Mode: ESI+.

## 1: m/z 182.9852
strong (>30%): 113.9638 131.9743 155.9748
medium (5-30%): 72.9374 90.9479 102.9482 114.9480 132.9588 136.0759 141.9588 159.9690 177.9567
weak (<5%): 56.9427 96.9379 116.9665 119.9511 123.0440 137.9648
Reads as inorganic or metal-containing ion. Estimated probability 0.80. Eluted at 0.6 min.

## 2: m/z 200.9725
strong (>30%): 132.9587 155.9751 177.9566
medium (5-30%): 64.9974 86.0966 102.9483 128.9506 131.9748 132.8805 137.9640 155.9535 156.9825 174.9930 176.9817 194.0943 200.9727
Reads as inorganic or metal-containing ion. Estimated probability 0.80. Eluted at 0.7 min.

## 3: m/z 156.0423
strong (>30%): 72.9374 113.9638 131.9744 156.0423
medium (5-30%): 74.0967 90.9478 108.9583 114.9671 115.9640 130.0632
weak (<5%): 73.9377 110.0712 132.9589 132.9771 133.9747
Reads as inorganic or metal-containing ion. This scan alone may not settle the call. Estimated probability 0.78. Eluted at 0.7 min.

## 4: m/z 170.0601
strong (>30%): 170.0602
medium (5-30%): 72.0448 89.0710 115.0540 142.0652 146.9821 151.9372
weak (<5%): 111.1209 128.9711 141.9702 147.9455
The ion is C11H8NO+. Eluted at 0.8 min.

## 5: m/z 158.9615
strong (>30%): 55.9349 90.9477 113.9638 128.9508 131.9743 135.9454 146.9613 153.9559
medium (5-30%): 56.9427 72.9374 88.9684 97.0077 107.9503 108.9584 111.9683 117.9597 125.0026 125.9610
Reads as inorganic or metal-containing ion. Estimated probability 0.80. Eluted at 1.1 min.

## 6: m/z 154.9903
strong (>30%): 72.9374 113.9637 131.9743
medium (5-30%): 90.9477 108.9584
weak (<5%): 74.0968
Reads as inorganic or metal-containing ion. Estimated probability 0.80. Eluted at 1.1 min.

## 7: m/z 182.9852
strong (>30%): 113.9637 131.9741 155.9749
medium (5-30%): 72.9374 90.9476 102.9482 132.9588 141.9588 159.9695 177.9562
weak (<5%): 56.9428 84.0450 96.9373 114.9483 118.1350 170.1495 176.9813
Reads as inorganic or metal-containing ion. Estimated probability 0.80. Eluted at 1.1 min.

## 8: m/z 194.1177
strong (>30%): 135.0441 [C8H7O2+] 188.9246 194.1176 [C11H16NO2+ (precursor)]
medium (5-30%): 58.0656 [C3H8N+] 170.9143
weak (<5%): 107.0492 [C7H7O+] 136.0473
Tentatively (4-carboxyphenyl)methyl-trimethylazanium, C[N+](C)(C)Cc1ccc(C(=O)O)cc1 or a related isomer (C11H16NO2, [M]+). Likely class: Benzene and substituted derivatives. Estimated probability 0.52. Eluted at 1.1 min.
Candidates for C11H16NO2 [M]+, with the chance of each: (4-carboxyphenyl)methyl-trimethylazanium, C[N+](C)(C)Cc1ccc(C(=O)O)cc1: 43%; (3-carboxyphenyl)methyl-trimethylazanium, C[N+](C)(C)Cc1cccc(C(=O)O)c1: 3%; not listed: 54%

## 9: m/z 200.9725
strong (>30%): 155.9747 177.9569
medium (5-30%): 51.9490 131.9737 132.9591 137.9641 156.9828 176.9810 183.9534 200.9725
Reads as inorganic or metal-containing ion. Estimated probability 0.80. Eluted at 1.2 min.

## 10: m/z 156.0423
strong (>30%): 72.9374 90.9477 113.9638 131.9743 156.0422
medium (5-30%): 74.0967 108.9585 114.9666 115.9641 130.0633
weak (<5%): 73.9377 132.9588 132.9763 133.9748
Reads as inorganic or metal-containing ion. This scan alone may not settle the call. Estimated probability 0.78. Eluted at 1.3 min.

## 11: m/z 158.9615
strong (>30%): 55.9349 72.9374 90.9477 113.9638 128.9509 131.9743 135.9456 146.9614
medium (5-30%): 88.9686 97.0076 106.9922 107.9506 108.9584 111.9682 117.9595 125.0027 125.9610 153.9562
Reads as inorganic or metal-containing ion. Estimated probability 0.80. Eluted at 1.6 min.

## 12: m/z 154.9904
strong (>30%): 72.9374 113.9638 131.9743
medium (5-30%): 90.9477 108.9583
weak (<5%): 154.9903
Reads as inorganic or metal-containing ion. Estimated probability 0.80. Eluted at 1.6 min.

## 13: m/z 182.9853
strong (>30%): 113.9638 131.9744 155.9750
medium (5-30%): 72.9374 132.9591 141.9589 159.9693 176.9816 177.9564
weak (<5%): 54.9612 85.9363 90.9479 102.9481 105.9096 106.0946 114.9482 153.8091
Reads as inorganic or metal-containing ion. Estimated probability 0.80. Eluted at 1.6 min.

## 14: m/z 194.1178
strong (>30%): 135.0441 [C8H7O2+] 194.1177 [C11H16NO2+ (precursor)]
medium (5-30%): 58.0656 [C3H8N+] 170.9140 188.9248
weak (<5%): 107.0492 [C7H7O+]
Tentatively (4-carboxyphenyl)methyl-trimethylazanium, C[N+](C)(C)Cc1ccc(C(=O)O)cc1 or a related isomer (C11H16NO2, [M]+). Estimated probability 0.52. Eluted at 1.6 min.
Candidates for C11H16NO2 [M]+, with the chance of each: (4-carboxyphenyl)methyl-trimethylazanium, C[N+](C)(C)Cc1ccc(C(=O)O)cc1: 43%; (3-carboxyphenyl)methyl-trimethylazanium, C[N+](C)(C)Cc1cccc(C(=O)O)c1: 3%; not listed: 54%

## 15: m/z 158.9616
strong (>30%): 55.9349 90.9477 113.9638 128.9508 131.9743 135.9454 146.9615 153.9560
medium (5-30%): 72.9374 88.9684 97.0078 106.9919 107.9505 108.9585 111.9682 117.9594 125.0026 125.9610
Reads as inorganic or metal-containing ion. Estimated probability 0.80. Eluted at 2.1 min.

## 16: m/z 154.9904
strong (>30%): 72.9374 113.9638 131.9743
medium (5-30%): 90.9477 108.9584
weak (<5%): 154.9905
Reads as inorganic or metal-containing ion. Estimated probability 0.80. Eluted at 2.1 min.

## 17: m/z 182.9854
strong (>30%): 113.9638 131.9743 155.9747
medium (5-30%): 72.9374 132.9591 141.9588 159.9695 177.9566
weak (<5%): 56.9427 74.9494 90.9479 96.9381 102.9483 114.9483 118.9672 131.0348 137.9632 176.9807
Reads as inorganic or metal-containing ion. Estimated probability 0.80. Eluted at 2.1 min.

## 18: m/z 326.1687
strong (>30%): 89.0597 [C4H9O2+] 326.1690 [C13H25N3NaO5+ (precursor)]
medium (5-30%): 86.0966 [C5H12N+] 133.0862 [C6H13O3+]
weak (<5%): 70.0655 [C4H8N+] 162.9646 184.9275 206.1533 215.9713
Best ion formula, uncertain: C13H25N3NaO5+. This scan alone may not settle the call. Estimated probability 0.75. Eluted at 2.2 min.

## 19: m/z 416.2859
strong (>30%): 89.0599 [C4H9O2+] 133.0861 [C6H13O3+]
medium (5-30%): 70.0654 72.0812 84.0811 86.0965 129.1020 177.1124 [C8H17O4+] 371.2269 [C16H35O9+]
weak (<5%): 87.8710 110.0714 121.1244 165.0560 201.0363 331.2206
Ion C18H42NO9+, likely [M+NH4]+ of C18H38O9; structure open. Likely class: Organooxygen compounds. Estimated probability 0.81. Eluted at 2.4 min.
Candidates for C18H38O9 [M+NH4]+, with the chance of each: 3,6,9,12,15,18,21,24-octaoxahexacosan-1-ol, CCOCCOCCOCCOCCOCCOCCOCCOCCO: 41%; not listed: 59%

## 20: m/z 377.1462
strong (>30%): 243.0876 377.1465 [C17H21N4O6+ (precursor)]
medium (5-30%): 69.0338 [C4H5O+] 70.0655 [C4H8N+] 84.0810 [C5H10N+] 86.0967 [C5H12N+] 129.1025 [C6H13N2O+] 172.0874 [C10H10N3+] 244.0914
weak (<5%): 67.9590 91.9275 182.2330
[M+H]+ of C17H20N4O6, probably Riboflavin, Cc1cc2nc3c(=O)[nH]c(=O)nc-3n(CC(O)C(O)C(O)CO)c2cc1C. Likely class: Pteridines and derivatives. Estimated probability 0.85. Eluted at 2.5 min.
Candidates for C17H20N4O6 [M+H]+, with the chance of each: Riboflavin, Cc1cc2nc3c(=O)[nH]c(=O)nc-3n(CC(O)C(O)C(O)CO)c2cc1C: 85%; not listed: 15%

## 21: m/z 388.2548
strong (>30%): 89.0598 [C4H9O2+ (piece *CCOCCO)] 133.0861 [C6H13O3+ (piece *CCOCCOCCO)]
medium (5-30%): 86.0965 177.1128 [C8H17O4+ (piece *CCOCCOCCOCCO)] 371.2263 [C16H35O9+]
weak (<5%): 70.0654 84.0813 87.0440 109.0649 129.1022 134.0896 315.1091
[M+NH4]+ of C16H34O9, probably Octaethylene glycol, OCCOCCOCCOCCOCCOCCOCCOCCO. Likely class: Organooxygen compounds. Estimated probability 0.90. Eluted at 2.5 min.
Candidates for C16H34O9 [M+NH4]+, with the chance of each: Octaethylene glycol, OCCOCCOCCOCCOCCOCCOCCOCCO: 90%; not listed: 10%

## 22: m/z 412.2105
strong (>30%): 184.0735 [C5H15NO4P+]
medium (5-30%): 70.0655 [C4H8N+] 86.0966 [C5H12N+] 129.1020
weak (<5%): 84.0809 108.0715 125.0002 [C2H6O4P+] 146.9062 185.0768 225.9418 227.8271 267.2250
Ion C17H35NO8P+, likely [M+H]+ of C17H34NO8P; structure open. Likely class: Glycerophospholipids. Estimated probability 0.73. Eluted at 2.6 min.

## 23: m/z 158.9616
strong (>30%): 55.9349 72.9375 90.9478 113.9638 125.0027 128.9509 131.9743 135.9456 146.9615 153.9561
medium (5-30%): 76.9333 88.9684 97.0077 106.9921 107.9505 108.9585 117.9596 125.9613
Reads as inorganic or metal-containing ion. Estimated probability 0.80. Eluted at 2.6 min.

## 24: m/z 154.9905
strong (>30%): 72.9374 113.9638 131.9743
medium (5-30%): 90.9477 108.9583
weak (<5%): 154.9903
Reads as inorganic or metal-containing ion. Estimated probability 0.80. Eluted at 2.6 min.

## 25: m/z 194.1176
strong (>30%): 135.0441 [C8H7O2+] 194.1176 [C11H16NO2+ (precursor)]
medium (5-30%): 58.0656 [C3H8N+] 188.9249
weak (<5%): 107.0488 136.0474
Tentatively (4-carboxyphenyl)methyl-trimethylazanium, C[N+](C)(C)Cc1ccc(C(=O)O)cc1 (C11H16NO2, [M]+). Estimated probability 0.57. Eluted at 2.6 min.
Candidates for C11H16NO2 [M]+, with the chance of each: (4-carboxyphenyl)methyl-trimethylazanium, C[N+](C)(C)Cc1ccc(C(=O)O)cc1: 57%; (3-carboxyphenyl)methyl-trimethylazanium, C[N+](C)(C)Cc1cccc(C(=O)O)c1: 6%; not listed: 37%

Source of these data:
Organism: Mus musculus
Mass spectrometer: Q Exactive
Extract: methanol-water (1:1)
Method: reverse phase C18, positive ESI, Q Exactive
Study: ABX 3D Mouse Plates 1-16
